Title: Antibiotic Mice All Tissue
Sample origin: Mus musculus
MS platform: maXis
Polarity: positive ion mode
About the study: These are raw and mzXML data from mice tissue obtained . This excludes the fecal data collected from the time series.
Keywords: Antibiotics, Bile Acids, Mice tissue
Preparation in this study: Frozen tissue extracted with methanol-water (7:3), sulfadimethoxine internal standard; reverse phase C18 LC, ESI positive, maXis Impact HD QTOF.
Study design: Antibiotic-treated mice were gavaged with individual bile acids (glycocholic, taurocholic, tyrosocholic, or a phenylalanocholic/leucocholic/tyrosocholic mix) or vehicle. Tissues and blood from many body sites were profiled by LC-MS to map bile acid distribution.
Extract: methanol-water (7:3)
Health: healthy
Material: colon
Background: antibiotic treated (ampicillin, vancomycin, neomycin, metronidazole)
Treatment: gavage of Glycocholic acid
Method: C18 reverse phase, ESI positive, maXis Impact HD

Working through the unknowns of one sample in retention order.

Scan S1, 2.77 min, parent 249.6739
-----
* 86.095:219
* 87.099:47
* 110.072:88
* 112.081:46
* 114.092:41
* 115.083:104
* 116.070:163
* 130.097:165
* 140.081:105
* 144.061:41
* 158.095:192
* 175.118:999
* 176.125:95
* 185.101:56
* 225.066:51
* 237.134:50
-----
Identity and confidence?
No confident match or formula.

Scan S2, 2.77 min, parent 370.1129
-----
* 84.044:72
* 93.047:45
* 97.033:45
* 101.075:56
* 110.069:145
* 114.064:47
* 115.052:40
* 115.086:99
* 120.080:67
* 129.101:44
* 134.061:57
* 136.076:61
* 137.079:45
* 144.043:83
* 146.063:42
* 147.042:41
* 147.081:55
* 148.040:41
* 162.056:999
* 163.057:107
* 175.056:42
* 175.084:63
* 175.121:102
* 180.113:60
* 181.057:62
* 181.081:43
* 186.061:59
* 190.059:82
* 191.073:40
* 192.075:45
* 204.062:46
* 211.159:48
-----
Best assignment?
By mass alone: 136.076 C8H10NO+, 120.080 C8H10N+, 115.086 C5H11N2O+, 84.044 C4H6NO+.

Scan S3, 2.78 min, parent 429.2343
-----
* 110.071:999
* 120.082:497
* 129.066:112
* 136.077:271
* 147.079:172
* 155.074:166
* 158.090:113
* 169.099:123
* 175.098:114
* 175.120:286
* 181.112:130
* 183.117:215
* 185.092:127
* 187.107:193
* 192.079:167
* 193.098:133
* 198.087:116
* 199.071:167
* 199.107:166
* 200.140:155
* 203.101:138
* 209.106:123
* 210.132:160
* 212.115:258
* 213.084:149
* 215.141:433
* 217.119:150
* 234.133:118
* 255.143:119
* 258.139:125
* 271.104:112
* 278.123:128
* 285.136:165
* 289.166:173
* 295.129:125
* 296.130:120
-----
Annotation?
Tentative composition C19H33N4O7+. This scan alone may not settle the call. (p = 0.72).
Fragment ions: 110.071: C5H8N3+; 129.066: C5H9N2O2+; 147.079: C8H9N3+•; 175.098: C9H11N4+; 183.117: C14H15+; 185.092: C8H13N2O3+; 187.107: C8H15N2O3+; 192.079: C14H10N+; 198.087: C8H12N3O3+; 199.071: C8H11N2O4+; 199.107: C9H15N2O3+; 203.101: C8H15N2O4+; 209.106: C14H13N2+; 212.115: C10H16N2O3+•; 215.141: C13H17N3+•; 234.133: C10H20NO5+ loss of C9H13N3O2; 271.104: C10H15N4O5+ loss of C9H18O2; 278.123: C11H20NO7+ loss of C8H13N3; 285.136: C17H19NO3+•; 289.166: C17H23NO3+•; 295.129: C14H19N2O5+ loss of C5H14N2O2

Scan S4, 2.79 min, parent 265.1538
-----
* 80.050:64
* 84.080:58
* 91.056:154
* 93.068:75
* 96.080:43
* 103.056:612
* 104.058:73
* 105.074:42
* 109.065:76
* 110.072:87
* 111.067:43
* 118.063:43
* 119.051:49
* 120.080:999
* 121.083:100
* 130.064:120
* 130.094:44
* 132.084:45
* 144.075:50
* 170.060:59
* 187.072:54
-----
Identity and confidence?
C14H21N2O3+; most likely C14H20N2O3 as [M+H]+. No structure assigned. This scan alone may not settle the call. (p = 0.88).
Fragment ions: 84.080: C5H10N+ loss of C9H11NO3; 96.080: C6H10N+ loss of C8H11NO3; 109.065: C7H9O+ loss of C7H12N2O2; 120.080: C8H10N+ loss of C6H11NO3; 130.064: C9H8N+ loss of C5H13NO3; 170.060: C11H8NO+ loss of C3H13NO2

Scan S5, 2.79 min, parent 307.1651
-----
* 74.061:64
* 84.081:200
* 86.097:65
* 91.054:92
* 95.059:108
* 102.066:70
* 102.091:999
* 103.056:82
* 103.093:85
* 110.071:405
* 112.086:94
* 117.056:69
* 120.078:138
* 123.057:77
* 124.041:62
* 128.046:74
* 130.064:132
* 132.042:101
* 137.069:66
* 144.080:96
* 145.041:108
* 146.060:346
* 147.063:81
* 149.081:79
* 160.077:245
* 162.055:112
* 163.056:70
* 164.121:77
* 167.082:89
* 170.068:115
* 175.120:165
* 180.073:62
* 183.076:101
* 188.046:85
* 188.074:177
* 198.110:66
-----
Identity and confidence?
Tentative composition C16H23N2O4+. The call may need more than this one scan. (p = 0.54).
Fragment ions: 84.081: C5H10N+; 86.097: C5H12N+; 91.054: C7H7+; 102.091: C5H12NO+; 130.064: C9H8N+ loss of C7H15NO4; 144.080: C10H10N+ loss of C6H13NO4; 146.060: C9H8NO+ loss of C7H15NO3; 149.081: C6H13O4+ loss of C10H10N2; 162.055: C9H8NO2+ loss of C7H15NO2; 170.068: C7H10N2O3+•; 183.076: C8H11N2O3+ loss of C8H12O

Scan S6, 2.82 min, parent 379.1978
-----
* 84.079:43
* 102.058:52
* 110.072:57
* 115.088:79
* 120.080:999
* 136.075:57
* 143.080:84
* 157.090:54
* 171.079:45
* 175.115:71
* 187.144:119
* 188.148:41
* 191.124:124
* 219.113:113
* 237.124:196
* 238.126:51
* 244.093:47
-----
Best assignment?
By mass alone: 143.080 C6H11N2O2+, 136.075 C8H10NO+, 120.080 C8H10N+.

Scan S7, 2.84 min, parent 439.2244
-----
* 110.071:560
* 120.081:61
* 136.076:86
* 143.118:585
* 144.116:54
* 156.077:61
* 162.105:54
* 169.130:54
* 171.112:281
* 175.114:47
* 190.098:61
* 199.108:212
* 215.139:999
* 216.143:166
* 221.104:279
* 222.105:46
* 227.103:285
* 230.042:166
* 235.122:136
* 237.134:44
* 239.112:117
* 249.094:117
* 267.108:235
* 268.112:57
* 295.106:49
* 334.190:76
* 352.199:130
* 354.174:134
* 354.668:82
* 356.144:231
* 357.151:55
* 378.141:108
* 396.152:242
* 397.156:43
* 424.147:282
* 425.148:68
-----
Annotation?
By mass alone: 143.118 C7H15N2O+, 110.071 C5H8N3+.

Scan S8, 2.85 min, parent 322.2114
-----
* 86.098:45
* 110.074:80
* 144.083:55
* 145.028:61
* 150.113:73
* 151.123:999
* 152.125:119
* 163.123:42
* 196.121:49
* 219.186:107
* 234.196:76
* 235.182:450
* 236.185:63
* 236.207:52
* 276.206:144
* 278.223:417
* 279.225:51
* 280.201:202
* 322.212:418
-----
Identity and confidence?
C17H28N3O3+; most likely C17H27N3O3 as [M+H]+. No structure assigned. This scan alone may not settle the call. (p = 0.75).
Fragment ions: 145.028: C9H5O2+ loss of C8H23N3O; 151.123: C9H15N2+ loss of C8H13NO3; 163.123: C10H15N2+ loss of C7H13NO3; 234.196: C14H24N3+ loss of C3H4O3; 276.206: C16H26N3O+ loss of CH2O2; 278.223: C16H28N3O+ loss of CO2; 280.201: C15H26N3O2+ loss of C2H2O; 322.212: precursor

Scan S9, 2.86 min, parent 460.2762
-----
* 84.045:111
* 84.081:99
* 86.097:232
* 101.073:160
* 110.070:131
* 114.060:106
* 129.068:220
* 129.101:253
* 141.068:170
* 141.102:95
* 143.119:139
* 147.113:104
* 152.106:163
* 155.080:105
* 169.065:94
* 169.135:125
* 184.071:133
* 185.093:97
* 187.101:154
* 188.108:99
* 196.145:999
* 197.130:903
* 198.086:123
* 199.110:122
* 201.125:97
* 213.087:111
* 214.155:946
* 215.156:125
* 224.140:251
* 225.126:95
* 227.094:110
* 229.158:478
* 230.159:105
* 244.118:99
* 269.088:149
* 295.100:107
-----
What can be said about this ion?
C20H38N5O7+; most likely C20H37N5O7 as [M+H]+. No structure assigned. This scan alone may not settle the call. (p = 0.92).
Fragment ions: 84.081: C5H10N+; 86.097: C5H12N+; 110.070: C5H8N3+; 129.101: C6H13N2O+; 141.102: C7H13N2O+; 147.113: C6H15N2O2+; 152.106: C9H14NO+; 155.080: C7H11N2O2+; 169.065: C12H9O+; 184.071: C7H10N3O3+; 196.145: C10H18N3O+; 198.086: C8H12N3O3+; 199.110: C14H15O+; 213.087: C9H13N2O4+; 214.155: C10H20N3O2+; 224.140: C13H20O3+•; 225.126: C16H17O+; 227.094: C14H13NO2+•; 229.158: C16H21O+; 269.088: C12H15NO6+•

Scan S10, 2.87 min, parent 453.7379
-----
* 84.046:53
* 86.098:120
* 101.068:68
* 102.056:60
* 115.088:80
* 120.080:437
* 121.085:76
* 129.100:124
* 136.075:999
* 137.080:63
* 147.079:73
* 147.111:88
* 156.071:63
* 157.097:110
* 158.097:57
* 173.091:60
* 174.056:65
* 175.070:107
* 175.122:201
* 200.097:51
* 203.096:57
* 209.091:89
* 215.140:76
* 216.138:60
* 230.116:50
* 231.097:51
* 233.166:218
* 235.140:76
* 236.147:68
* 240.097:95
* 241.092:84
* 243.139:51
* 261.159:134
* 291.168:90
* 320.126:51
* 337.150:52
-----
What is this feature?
By mass alone: 173.091 C7H13N2O3+, 136.075 C8H10NO+, 120.080 C8H10N+.

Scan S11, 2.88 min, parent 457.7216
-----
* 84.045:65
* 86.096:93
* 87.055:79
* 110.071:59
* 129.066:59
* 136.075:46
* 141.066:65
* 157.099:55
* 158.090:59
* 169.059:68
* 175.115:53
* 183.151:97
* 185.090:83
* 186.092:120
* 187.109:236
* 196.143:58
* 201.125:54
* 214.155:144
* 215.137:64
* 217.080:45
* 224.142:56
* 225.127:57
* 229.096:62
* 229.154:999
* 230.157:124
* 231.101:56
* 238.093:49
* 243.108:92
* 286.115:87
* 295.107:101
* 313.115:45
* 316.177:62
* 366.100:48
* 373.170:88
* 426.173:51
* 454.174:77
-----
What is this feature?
By mass alone: 87.055 C3H7N2O+, 86.096 C5H12N+.

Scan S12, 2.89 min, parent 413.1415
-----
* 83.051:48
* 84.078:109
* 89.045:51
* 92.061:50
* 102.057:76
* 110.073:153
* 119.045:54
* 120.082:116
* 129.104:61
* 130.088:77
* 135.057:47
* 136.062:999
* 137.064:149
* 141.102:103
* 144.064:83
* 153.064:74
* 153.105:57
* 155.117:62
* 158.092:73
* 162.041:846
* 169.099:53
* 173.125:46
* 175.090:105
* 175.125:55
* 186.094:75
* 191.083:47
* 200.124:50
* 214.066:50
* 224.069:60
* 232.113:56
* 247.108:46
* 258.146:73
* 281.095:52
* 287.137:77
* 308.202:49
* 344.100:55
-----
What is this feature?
[M+H]+ of C15H20N6O8; best candidate, uncertain: N6-Threonylcarbamoyladenosine, CC(O)C(NC(=O)Nc1ncnc2c1ncn2C1OC(CO)C(O)C1O)C(=O)O. (p = 0.53).
Structure candidates for C15H20N6O8 [M+H]+, most likely first: N6-Threonylcarbamoyladenosine, CC(O)C(NC(=O)Nc1ncnc2c1ncn2C1OC(CO)C(O)C1O)C(=O)O, p=53%; other, p=47%
Fragment ions: 119.045: C3H7N2O3+; 136.062: C5H6N5+; 141.102: C7H13N2O+; 153.064: C7H9N2O2+; 155.117: C8H15N2O+; 158.092: C6H12N3O2+; 162.041: C6H4N5O+; 214.066: C4H12N3O7+ loss of C11H9N3O; 247.108: C13H15N2O3+ loss of C2H6N4O5

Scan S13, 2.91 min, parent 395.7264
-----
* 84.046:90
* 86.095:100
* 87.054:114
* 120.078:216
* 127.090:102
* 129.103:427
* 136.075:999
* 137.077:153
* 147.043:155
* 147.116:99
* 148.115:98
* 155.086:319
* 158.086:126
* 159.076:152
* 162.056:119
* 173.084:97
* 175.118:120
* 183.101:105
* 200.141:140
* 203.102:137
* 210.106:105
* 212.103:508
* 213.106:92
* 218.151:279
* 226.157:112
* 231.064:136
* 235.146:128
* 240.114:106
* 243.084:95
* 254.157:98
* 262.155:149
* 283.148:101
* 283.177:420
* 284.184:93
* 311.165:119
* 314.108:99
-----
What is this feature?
By mass alone: 155.086 C12H11+, 147.116 C11H15+, 136.075 C8H10NO+, 86.095 C5H12N+.

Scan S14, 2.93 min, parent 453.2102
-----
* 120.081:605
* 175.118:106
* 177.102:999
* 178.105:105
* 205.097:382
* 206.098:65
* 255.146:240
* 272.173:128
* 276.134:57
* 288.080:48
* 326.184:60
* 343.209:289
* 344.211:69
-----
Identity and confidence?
Tentative composition C24H29N4O5+. This scan alone may not settle the call. (p = 0.83).
Fragment ions: 120.081: C8H10N+; 175.118: C6H15N4O2+; 177.102: C10H13N2O+; 205.097: C11H13N2O2+; 255.146: C13H21NO4+•; 276.134: C14H18N3O3+ loss of C10H11NO2; 326.184: C19H24N3O2+ loss of C5H5NO3

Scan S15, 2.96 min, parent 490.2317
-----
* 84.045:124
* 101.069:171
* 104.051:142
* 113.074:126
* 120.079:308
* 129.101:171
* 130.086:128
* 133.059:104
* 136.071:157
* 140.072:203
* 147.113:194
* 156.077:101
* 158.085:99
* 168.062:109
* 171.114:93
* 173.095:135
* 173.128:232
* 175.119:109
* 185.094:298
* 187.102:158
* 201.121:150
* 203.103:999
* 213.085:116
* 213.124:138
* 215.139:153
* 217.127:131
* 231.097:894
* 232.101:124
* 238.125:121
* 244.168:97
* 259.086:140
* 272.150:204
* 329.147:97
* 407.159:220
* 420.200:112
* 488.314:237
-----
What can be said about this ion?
By mass alone: 173.128 C8H17N2O2+, 130.086 C6H12NO2+.

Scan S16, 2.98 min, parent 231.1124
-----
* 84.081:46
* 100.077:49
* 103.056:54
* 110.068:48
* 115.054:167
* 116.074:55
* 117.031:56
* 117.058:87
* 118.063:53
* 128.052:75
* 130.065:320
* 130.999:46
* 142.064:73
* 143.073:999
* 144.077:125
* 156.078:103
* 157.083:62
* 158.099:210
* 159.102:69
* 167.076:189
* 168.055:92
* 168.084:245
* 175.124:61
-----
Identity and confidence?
[M+H]+ of C13H14N2O2; a weak lead is Tetrahydroharman-3-carboxylic acid, CC1NC(C(=O)O)Cc2c1[nH]c1ccccc21 or something close to it. This scan alone may not settle the call. (p = 0.63).
Structure candidates for C13H14N2O2 [M+H]+, most likely first: Tetrahydroharman-3-carboxylic acid, CC1NC(C(=O)O)Cc2c1[nH]c1ccccc21, p=44%; CC1NCC(C(=O)O)c2c1[nH]c1ccccc21, p=5%; CC1NC(=O)C(O)Cc2c1[nH]c1ccccc21, p=4%; CC1c2c([nH]c3ccccc23)CNC1C(=O)O, p=3%; other, p=44%
Fragment ions: 84.081: C5H10N+ loss of C8H5NO2; 115.054: C9H7+ loss of C4H8N2O2; 130.065: C9H8N+ loss of C4H7NO2; 142.064: C10H8N+ loss of C3H7NO2; 143.073: C10H9N+•
